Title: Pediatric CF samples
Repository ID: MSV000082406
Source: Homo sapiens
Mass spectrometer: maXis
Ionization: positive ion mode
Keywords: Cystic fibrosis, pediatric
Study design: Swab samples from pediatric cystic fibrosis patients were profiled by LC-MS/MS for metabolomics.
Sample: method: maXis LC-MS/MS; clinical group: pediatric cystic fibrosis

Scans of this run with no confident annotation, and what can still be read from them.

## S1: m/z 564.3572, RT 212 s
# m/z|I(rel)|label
89.0591|36|C4H9O2+
133.0851|81|C6H13O3+
134.0951|9|
175.0949|9|
177.1111|35|C8H17O4+
181.0511|9|
217.0731|8|
249.0659|12|
251.1226|12|
337.1047|100|
338.1097|32|
339.1122|8|
365.1433|11|
547.3300|15|C24H51O13+ loss of NH3
ID: Ion formula C24H54NO13+; adduct and structure open.

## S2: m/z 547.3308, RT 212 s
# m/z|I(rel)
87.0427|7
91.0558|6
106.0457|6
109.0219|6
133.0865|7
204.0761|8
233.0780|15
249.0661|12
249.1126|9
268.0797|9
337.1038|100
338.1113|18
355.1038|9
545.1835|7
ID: Best ion formula, uncertain: C24H51O13+. This ion alone may not settle the call. Much of the strong signal is not assigned to this ion.

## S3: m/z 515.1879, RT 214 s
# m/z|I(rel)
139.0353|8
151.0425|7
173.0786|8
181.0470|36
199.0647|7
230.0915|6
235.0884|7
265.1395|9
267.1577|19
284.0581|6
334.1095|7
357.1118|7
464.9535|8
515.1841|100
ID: Best ion formula, uncertain: C25H32NaO10+. This ion alone may not settle the call.

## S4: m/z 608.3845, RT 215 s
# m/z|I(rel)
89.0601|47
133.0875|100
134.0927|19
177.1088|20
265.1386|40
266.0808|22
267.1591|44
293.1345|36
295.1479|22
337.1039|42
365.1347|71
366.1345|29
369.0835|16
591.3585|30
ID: Best ion formula, uncertain: C26H58NO14+.

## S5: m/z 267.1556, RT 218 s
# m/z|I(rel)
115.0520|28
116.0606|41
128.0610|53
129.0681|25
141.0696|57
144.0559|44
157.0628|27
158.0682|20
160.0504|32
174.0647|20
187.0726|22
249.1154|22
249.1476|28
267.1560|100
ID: Best ion formula, uncertain: C13H24NaO4+. A better scan would help confirm this.

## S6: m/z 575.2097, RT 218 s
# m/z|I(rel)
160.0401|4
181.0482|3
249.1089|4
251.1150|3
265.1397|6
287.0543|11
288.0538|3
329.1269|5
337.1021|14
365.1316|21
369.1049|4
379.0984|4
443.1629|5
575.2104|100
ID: Best ion formula, uncertain: C27H36NaO12+. A better scan would help confirm this.

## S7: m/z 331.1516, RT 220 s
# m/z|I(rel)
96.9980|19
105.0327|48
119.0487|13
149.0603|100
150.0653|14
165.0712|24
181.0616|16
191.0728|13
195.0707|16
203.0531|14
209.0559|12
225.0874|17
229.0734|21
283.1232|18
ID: Ion formula C19H23O5+; adduct and structure open. A better scan would help confirm this. Much of the strong signal is not assigned to this ion.

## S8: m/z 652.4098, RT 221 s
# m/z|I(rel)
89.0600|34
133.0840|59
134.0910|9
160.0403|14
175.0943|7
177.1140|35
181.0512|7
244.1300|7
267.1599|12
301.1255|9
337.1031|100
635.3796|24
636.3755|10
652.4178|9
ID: Best ion formula, uncertain: C28H62NO15+. A better scan would help confirm this.

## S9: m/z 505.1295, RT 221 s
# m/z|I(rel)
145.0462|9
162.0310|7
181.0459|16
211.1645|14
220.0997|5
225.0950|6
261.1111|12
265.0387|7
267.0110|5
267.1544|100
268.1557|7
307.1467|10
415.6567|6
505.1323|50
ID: Best ion formula, uncertain: C22H26NaO12+. A better scan would help confirm this.

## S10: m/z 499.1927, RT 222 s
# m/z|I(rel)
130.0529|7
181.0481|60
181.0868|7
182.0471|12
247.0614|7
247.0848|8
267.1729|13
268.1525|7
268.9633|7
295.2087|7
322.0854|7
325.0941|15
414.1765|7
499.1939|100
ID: Best ion formula, uncertain: C25H32NaO9+. This ion alone may not settle the call.

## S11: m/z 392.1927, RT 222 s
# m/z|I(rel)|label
137.0636|7|
149.0206|10|
151.0678|6|
163.0720|7|
167.0723|8|
205.0743|8|
213.0701|7|
219.0710|7|C6H11N4O5+
221.0657|7|C9H9N4O3+
233.0723|11|
260.1485|100|
261.1240|8|C14H17N2O3+
261.1542|30|
312.0850|7|
ID: Ion C18H26N5O5+, likely [M+H]+ of C18H25N5O5; structure open. A better scan would help confirm this.
Structure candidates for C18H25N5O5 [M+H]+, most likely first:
CCCCCC(O)c1cnc2c3ncn(C4OC(CO)C(O)C4O)c3ncn12 (in silico) (16%)
CCCCCC(O)C#Cc1nc(N)c2ncn(C3OC(CO)C(O)C3O)c2n1 (9%)
something else (75%)

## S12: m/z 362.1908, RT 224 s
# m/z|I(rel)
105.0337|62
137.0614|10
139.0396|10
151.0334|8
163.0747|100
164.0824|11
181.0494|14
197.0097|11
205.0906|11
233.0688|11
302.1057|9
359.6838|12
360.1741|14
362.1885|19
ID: Tentative formulas, best first: C15H28N3O7+ 0.11.

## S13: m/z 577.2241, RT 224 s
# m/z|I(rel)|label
115.0448|7|
227.1691|6|
261.1100|18|
265.1400|33|C13H22NaO4+
266.1370|12|
267.1552|25|C13H24NaO4+
283.1501|9|C13H24NaO5+
287.0556|6|C15H11O6+
307.1258|11|
337.1009|42|
338.1058|9|
365.1342|34|C20H22NaO5+
431.1534|6|
577.2252|100|precursor
ID: Best ion formula, uncertain: C27H38NaO12+. This ion alone may not settle the call.

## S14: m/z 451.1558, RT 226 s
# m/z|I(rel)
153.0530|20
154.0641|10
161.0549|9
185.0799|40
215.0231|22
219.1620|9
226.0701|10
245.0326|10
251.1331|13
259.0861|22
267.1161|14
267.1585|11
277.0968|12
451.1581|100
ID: Not annotated.

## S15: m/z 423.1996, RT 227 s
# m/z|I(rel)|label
133.0638|6|C9H9O+
143.0477|4|C10H7O+
145.0653|4|C10H9O+
152.0435|5|
163.0759|8|
167.0700|100|C9H11O3+
168.0733|11|
181.0865|4|
193.0854|9|C11H13O3+
215.0224|11|
ID: [M+H]+ of C22H30O8; best candidate, uncertain: 5,5'-Dimethoxysecoisolariciresinol, COc1cc(CC(CO)C(CO)Cc2cc(OC)c(O)c(OC)c2)cc(OC)c1O. A better scan would help confirm this.
Structure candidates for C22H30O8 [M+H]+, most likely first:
5,5'-Dimethoxysecoisolariciresinol, COc1cc(CC(CO)C(CO)Cc2cc(OC)c(O)c(OC)c2)cc(OC)c1O (53%)
COc1cc(CC(O)C(O)CC(O)CCc2cc(OC)c(O)c(OC)c2)ccc1O (3%)
something else (44%)

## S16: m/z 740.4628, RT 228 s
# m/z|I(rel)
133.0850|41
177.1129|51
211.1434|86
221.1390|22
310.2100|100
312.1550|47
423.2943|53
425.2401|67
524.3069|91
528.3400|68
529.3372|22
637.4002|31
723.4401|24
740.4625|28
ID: Best ion formula, uncertain: C32H70NO17+. A better scan would help confirm this.

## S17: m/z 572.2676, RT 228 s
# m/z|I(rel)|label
149.0598|10|C9H9O2+
161.0597|10|C10H9O2+
163.0786|14|
167.0692|100|C9H11O3+
168.0712|10|
181.0853|9|C10H13O3+
193.0846|24|C11H13O3+
195.1003|8|C11H15O3+
237.1106|13|C13H17O4+
261.1034|8|
323.1264|9|
333.1632|8|
337.1045|16|
365.1291|11|C14H23NO10+•
ID: [M+NH4]+ of C27H38O12; a weak lead is Ssioriside, COc1cc(CC(CO)C(COC2OCC(O)C(O)C2O)Cc2cc(OC)c(O)c(OC)c2)cc(OC)c1O or something close to it.
Structure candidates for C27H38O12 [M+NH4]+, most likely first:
Ssioriside, COc1cc(CC(CO)C(COC2OCC(O)C(O)C2O)Cc2cc(OC)c(O)c(OC)c2)cc(OC)c1O (37%)
something else (63%)

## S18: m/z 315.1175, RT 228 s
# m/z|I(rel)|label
82.9798|10|
84.9545|11|
103.0538|13|C8H7+
105.0337|91|C7H5O+
106.0375|21|
111.0913|10|
142.0391|11|C8H7NaO+•
149.0594|100|C9H9O2+
154.0612|16|C8H10O3+•
157.0204|11|
167.0676|14|C7H12NaO3+
193.0821|11|C9H14NaO3+
193.1214|10|C12H17O2+
215.0229|14|
ID: Best ion formula, uncertain: C16H20NaO5+. A better scan would help confirm this.
Structure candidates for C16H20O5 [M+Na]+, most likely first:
2-[2-(2-prop-2-ynoxyethoxy)ethoxy]ethyl benzoate, C#CCOCCOCCOCCOC(=O)c1ccccc1 (24%)
something else (76%)

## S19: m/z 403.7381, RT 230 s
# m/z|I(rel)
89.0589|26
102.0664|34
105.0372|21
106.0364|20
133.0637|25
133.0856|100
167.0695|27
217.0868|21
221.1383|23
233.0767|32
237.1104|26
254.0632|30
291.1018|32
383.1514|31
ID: By mass alone: 133.0856 C6H13O3+, 89.0589 C4H9O2+. Often a marker: 133.0856 (polyethylene glycol unit), 89.0589 (polyethylene glycol unit); isomers are possible.

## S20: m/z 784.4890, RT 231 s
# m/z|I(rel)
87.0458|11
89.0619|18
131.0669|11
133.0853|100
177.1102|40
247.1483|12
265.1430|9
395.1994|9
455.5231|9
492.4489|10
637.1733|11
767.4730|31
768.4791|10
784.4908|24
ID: HO-PEG17-OH, OCCOCCOCCOCCOCCOCCOCCOCCOCCOCCOCCOCCOCCOCCOCCOCCOCCO; C34H70O18, [M+NH4]+. No standard was run.

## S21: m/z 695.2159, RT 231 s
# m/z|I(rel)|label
149.0916|5|
181.0473|6|C7H10NaO4+
203.0297|5|
219.1197|4|
229.0390|5|
353.1526|5|C25H21O2+
365.1310|9|C29H17+
395.2012|13|
396.2127|6|
411.1774|6|
549.1568|100|C24H30NaO13+
550.1591|29|
692.4208|5|
695.2155|32|precursor
ID: Best ion formula, uncertain: C30H40NaO17+. A better scan would help confirm this.

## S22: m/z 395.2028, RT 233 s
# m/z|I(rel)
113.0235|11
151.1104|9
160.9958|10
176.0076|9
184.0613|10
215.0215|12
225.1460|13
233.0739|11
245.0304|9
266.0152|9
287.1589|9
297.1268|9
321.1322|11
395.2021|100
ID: Ion formula C19H32NaO7+; adduct and structure open. This ion alone may not settle the call.

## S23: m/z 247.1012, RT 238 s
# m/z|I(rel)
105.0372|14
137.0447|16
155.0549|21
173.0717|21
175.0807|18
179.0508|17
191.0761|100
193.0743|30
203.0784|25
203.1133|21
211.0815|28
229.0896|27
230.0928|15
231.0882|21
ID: Not annotated.

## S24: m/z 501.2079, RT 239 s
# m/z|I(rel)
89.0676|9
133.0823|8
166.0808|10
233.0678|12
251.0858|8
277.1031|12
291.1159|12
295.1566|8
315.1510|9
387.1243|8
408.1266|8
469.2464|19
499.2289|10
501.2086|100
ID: Best ion formula, uncertain: C25H34NaO9+. A better scan would help confirm this.

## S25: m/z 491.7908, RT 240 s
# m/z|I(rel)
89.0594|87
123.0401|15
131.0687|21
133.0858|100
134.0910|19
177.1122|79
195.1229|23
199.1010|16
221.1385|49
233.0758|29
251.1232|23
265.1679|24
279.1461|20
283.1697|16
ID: By mass alone: 133.0858 C6H13O3+, 89.0594 C4H9O2+. Often a marker: 133.0858 (polyethylene glycol unit), 89.0594 (polyethylene glycol unit); isomers are possible.

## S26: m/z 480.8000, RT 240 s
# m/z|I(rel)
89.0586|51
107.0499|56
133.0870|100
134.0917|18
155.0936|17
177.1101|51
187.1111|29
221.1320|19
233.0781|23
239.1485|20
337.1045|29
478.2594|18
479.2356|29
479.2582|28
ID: By mass alone: 89.0586 C4H9O2+. Often a marker: 89.0586 (polyethylene glycol unit); isomers are possible.

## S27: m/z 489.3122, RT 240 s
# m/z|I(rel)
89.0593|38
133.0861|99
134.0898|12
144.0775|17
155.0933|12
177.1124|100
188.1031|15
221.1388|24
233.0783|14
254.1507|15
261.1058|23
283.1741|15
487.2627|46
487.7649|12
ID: By mass alone: 133.0861 C6H13O3+, 89.0593 C4H9O2+. Often a marker: 133.0861 (polyethylene glycol unit), 89.0593 (polyethylene glycol unit); isomers are possible.

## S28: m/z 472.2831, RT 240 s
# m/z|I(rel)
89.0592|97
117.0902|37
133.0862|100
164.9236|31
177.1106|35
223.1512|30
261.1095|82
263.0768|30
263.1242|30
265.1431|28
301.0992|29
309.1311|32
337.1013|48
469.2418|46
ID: By mass alone: 133.0862 C6H13O3+, 89.0592 C4H9O2+. Often a marker: 133.0862 (polyethylene glycol unit), 89.0592 (polyethylene glycol unit); isomers are possible.

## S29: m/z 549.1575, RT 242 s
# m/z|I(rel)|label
233.0775|19|C11H14NaO4+
337.1029|100|C18H18NaO5+
338.1060|25|
549.1573|19|precursor
ID: [M+Na]+ of C24H30O13; a weak lead is COc1cc(C(=O)OCC2OC(Oc3cc(OC)c(OC)c(OC)c3)C(O)C(O)C2O)cc(OC)c1O or something close to it. This ion alone may not settle the call.
